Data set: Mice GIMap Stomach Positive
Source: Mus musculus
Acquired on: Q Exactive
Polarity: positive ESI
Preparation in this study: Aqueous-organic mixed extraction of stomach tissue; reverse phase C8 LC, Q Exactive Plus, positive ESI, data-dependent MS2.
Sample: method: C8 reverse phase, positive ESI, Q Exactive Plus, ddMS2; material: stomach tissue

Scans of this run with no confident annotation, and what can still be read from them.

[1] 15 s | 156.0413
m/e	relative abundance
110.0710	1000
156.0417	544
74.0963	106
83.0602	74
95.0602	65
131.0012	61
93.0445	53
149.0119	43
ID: Low-mass fragments fit 93.0445 C5H5N2+.

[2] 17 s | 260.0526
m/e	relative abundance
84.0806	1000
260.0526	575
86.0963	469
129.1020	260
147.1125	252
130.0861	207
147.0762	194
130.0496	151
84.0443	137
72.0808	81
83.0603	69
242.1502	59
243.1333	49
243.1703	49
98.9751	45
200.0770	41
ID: Tentative composition C8H15KNO6+. Another ion of the same compound would help confirm this.
Peak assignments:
72.0808: C4H10N+
84.0443: C4H6NO+
84.0806: C5H10N+
86.0963: C5H12N+
130.0496: C5H8NO3+
130.0861: C6H12NO2+
260.0526: precursor

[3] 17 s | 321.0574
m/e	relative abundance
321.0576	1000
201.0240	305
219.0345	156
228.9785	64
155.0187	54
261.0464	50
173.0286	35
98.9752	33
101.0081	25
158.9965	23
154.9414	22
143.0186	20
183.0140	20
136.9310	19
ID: Reads as calcium adduct ion (CaC13H17N2O3S+).

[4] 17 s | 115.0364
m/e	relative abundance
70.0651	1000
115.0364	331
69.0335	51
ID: Not annotated.

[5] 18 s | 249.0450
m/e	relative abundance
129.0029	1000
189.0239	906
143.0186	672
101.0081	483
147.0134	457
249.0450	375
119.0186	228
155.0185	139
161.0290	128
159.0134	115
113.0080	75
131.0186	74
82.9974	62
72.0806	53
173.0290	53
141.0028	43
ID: Neutral losses: C2H4O2 to 189.0239.

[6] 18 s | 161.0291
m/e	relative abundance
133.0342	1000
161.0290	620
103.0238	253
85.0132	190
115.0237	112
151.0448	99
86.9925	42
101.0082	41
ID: Reads as magnesium adduct ion (MgC4H9O5+).

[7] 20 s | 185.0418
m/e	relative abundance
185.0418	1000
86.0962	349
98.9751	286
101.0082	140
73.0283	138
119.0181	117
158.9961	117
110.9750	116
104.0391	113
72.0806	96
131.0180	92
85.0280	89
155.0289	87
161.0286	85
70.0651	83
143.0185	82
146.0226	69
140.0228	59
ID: Low-mass fragments fit 85.0280 C4H5O2+, 73.0283 C3H5O2+.

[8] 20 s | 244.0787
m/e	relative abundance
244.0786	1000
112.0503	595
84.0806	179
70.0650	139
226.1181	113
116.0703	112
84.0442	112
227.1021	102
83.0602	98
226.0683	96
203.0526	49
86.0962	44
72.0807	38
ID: The ion is C8H15NNaO6+. This scan alone may not settle the call.

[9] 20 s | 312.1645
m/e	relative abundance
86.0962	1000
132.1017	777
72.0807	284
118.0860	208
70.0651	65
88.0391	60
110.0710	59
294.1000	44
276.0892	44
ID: Tentative composition C12H26NO8+. Another ion of the same compound would help confirm this.
Peak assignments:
70.0651: C4H8N+
72.0807: C4H10N+
86.0962: C5H12N+
88.0391: C3H6NO2+
118.0860: C5H12NO2+
132.1017: C6H14NO2+

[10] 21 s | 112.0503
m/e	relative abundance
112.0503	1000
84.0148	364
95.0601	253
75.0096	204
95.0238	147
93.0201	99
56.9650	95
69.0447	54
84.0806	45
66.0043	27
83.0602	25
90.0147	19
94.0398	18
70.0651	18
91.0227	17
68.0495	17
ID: The ion is C4H6N3O+.

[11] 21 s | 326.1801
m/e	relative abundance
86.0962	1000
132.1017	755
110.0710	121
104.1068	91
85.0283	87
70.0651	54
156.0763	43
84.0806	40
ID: Tentative composition C14H24N5O4+. This scan alone may not settle the call.
Peak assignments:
70.0651: C4H8N+
84.0806: C5H10N+
85.0283: C4H5O2+
86.0962: C5H12N+
104.1068: C5H14NO+
110.0710: C5H8N3+
132.1017: C6H14NO2+
156.0763: C6H10N3O2+

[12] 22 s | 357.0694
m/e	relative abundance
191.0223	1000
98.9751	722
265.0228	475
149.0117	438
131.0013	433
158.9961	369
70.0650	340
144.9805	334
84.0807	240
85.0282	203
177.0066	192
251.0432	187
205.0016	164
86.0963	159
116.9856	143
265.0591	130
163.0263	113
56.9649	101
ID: Reads as metal adduct ion. This scan alone may not settle the call.

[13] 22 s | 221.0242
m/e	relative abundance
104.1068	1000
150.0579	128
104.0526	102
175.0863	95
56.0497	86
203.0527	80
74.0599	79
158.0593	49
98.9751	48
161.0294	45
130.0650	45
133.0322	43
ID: Low-mass fragments fit 74.0599 C3H8NO+, 56.0497 C3H6N+.

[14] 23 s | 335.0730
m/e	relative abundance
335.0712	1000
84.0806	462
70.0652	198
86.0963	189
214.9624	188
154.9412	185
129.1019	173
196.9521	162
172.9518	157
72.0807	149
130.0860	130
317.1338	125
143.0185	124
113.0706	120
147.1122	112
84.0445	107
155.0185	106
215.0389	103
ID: Low-mass fragments fit 147.1122 C6H15N2O2+, 130.0860 C6H12NO2+, 129.1019 C6H13N2O+, 113.0706 C5H9N2O+, 86.0963 C5H12N+, 84.0806 C5H10N+, 84.0445 C4H6NO+, 72.0807 C4H10N+, 70.0652 C4H8N+.

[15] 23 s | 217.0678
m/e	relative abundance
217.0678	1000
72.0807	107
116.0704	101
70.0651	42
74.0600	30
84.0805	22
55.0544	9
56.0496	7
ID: Low-mass fragments fit 74.0600 C3H8NO+, 70.0651 C4H8N+, 56.0496 C3H6N+, 55.0544 C4H7+.

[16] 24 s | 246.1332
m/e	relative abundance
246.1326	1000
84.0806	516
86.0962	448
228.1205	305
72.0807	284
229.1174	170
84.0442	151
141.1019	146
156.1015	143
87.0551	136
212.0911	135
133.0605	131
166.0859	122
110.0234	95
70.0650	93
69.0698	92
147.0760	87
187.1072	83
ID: The ion is C11H20NO5+. This scan alone may not settle the call.
Peak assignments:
69.0698: C5H9+
70.0650: C4H8N+
72.0807: C4H10N+
84.0442: C4H6NO+
84.0806: C5H10N+
86.0962: C5H12N+
110.0234: C5H4NO2+
156.1015: C8H14NO2+ loss of C3H6O3
166.0859: C9H12NO2+ loss of C2H8O3
212.0911: C10H14NO4+ loss of CH6O
246.1326: precursor

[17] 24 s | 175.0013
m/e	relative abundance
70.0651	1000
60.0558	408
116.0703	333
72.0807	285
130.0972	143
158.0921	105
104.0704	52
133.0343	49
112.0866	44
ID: Unknown.

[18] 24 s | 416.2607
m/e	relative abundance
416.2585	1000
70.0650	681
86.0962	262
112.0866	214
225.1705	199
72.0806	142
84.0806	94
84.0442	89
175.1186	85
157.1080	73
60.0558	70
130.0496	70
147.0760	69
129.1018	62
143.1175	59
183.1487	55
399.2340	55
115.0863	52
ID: Likely formula C17H33N7O5 ([M+H]+, ion C17H34N7O5+).
Possible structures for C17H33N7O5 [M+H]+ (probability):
Arg-Ile-Gln, CCC(C)C(NC(=O)C(N)CCCN=C(N)N)C(=O)NC(CCC(N)=O)C(=O)O (0.18)
Arg-Leu-Gln, CC(C)CC(NC(=O)C(N)CCCN=C(N)N)C(=O)NC(CCC(N)=O)C(=O)O (0.09)
not listed (0.73)
Peak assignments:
70.0650: C4H8N+
72.0806: C4H10N+
84.0442: C4H6NO+
84.0806: C5H10N+
86.0962: C5H12N+
112.0866: C5H10N3+
115.0863: C5H11N2O+
129.1018: C6H13N2O+
130.0496: C5H8NO3+
143.1175: C7H15N2O+
147.0760: C5H11N2O3+
157.1080: C6H13N4O+
175.1186: C6H15N4O2+
183.1487: C10H19N2O+
225.1705: C11H21N4O+
399.2340: C17H31N6O5+ loss of NH3
416.2585: precursor

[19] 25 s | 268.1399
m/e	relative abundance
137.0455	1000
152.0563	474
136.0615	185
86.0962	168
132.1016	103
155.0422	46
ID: Likely formula C11H17N5O3 ([M+H]+, ion C11H18N5O3+).
Peak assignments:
86.0962: C5H12N+
132.1016: C6H14NO2+
136.0615: C5H6N5+
137.0455: C5H5N4O+
152.0563: C5H6N5O+

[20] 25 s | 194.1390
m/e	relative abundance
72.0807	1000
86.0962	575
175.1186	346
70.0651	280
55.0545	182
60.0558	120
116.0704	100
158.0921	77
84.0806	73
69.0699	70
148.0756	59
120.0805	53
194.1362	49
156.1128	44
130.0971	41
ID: Low-mass fragments fit 86.0962 C5H12N+, 72.0807 C4H10N+.

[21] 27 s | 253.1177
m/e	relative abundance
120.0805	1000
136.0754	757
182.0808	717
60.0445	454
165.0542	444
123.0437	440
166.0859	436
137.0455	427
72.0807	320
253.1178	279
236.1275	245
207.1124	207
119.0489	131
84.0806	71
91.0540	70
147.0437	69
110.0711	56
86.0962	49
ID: [M+H]+ of C12H16N2O4; a weak lead is H-Phe-Ser-OH, NC(Cc1ccccc1)C(=O)NC(CO)C(=O)O or something close to it.
Possible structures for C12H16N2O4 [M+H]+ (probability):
H-Phe-Ser-OH, NC(Cc1ccccc1)C(=O)NC(CO)C(=O)O (0.40)
CC(N)C(=O)NC(Cc1ccc(O)cc1)C(=O)O (0.07)
not listed (0.53)
Peak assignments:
60.0445: C2H6NO+
72.0807: C4H10N+
84.0806: C5H10N+
86.0962: C5H12N+
91.0540: C7H7+
119.0489: C8H7O+
120.0805: C8H10N+
123.0437: C7H7O2+
136.0754: C8H10NO+
147.0437: C9H7O2+
165.0542: C9H9O3+ loss of C3H8N2O
166.0859: C9H12NO2+ loss of C3H5NO2
182.0808: C9H12NO3+ loss of C3H5NO
207.1124: C11H15N2O2+ loss of CH2O2
253.1178: precursor

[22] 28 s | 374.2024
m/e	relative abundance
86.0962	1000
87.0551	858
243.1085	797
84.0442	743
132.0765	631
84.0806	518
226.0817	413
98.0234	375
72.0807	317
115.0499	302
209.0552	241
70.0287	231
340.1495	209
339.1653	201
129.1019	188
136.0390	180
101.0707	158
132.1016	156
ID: [M+H]+ of C15H27N5O6; a weak lead is Asn-Gln-Ile, CCC(C)C(NC(=O)C(CCC(N)=O)NC(=O)C(N)CC(N)=O)C(=O)O or something close to it.
Possible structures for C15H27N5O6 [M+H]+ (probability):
Asn-Gln-Ile, CCC(C)C(NC(=O)C(CCC(N)=O)NC(=O)C(N)CC(N)=O)C(=O)O (0.20)
Asn-Gln-Leu, CC(C)CC(NC(=O)C(CCC(N)=O)NC(=O)C(N)CC(N)=O)C(=O)O (0.11)
not listed (0.69)
Peak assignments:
70.0287: C3H4NO+
72.0807: C4H10N+
84.0442: C4H6NO+
84.0806: C5H10N+
86.0962: C5H12N+
87.0551: C3H7N2O+
98.0234: C4H4NO2+
101.0707: C4H9N2O+
115.0499: C4H7N2O2+
129.1019: C6H13N2O+
132.0765: C4H10N3O2+
132.1016: C6H14NO2+
136.0390: C7H6NO2+
226.0817: C9H12N3O4+
243.1085: C9H15N4O4+
339.1653: C15H23N4O5+ loss of H2O + NH3

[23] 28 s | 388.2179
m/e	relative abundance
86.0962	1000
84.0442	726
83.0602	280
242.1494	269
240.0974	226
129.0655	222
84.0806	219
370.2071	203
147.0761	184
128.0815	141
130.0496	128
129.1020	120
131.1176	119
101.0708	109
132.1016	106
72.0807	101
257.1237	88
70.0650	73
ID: [M+H]+ of C16H29N5O6; a weak lead is Gln-Gln-Leu, CC(C)CC(NC(=O)C(CCC(N)=O)NC(=O)C(N)CCC(N)=O)C(=O)O or something close to it.
Possible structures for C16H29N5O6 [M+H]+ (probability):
Gln-Gln-Leu, CC(C)CC(NC(=O)C(CCC(N)=O)NC(=O)C(N)CCC(N)=O)C(=O)O (0.43)
Gln-Gln-Ile, CCC(C)C(NC(=O)C(CCC(N)=O)NC(=O)C(N)CCC(N)=O)C(=O)O (0.10)
not listed (0.47)
Peak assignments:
70.0650: C4H8N+
72.0807: C4H10N+
83.0602: C4H7N2+
84.0442: C4H6NO+
84.0806: C5H10N+
86.0962: C5H12N+
101.0708: C4H9N2O+
128.0815: C5H10N3O+
129.0655: C5H9N2O2+
129.1020: C6H13N2O+
130.0496: C5H8NO3+
131.1176: C6H15N2O+
132.1016: C6H14NO2+
147.0761: C5H11N2O3+
240.0974: C10H14N3O4+
242.1494: C11H20N3O3+
257.1237: C10H17N4O4+
370.2071: C16H28N5O5+ loss of H2O

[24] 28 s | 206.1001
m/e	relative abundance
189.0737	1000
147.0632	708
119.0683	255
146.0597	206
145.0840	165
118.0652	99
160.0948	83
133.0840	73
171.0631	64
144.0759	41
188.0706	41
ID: The ion is C11H13N2O2+. The selected precursor is its M+1 isotope peak.

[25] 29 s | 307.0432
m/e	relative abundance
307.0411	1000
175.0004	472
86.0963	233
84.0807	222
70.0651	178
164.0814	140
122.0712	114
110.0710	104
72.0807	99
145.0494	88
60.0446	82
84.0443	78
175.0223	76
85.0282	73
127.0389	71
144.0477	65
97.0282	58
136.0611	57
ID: Ranked ion formulas (unconfirmed): C8H12N4O7P+, score 0.46. Neutral losses: C5H8O4 to 175.0004. Low-mass fragments fit 145.0494 C6H9O4+, 136.0611 C5H6N5+, 127.0389 C6H7O3+, 122.0712 C6H8N3+, 110.0710 C5H8N3+, 97.0282 C5H5O2+, 86.0963 C5H12N+, 85.0282 C4H5O2+, 84.0807 C5H10N+, 84.0443 C4H6NO+, 72.0807 C4H10N+, 70.0651 C4H8N+, 60.0446 C2H6NO+.
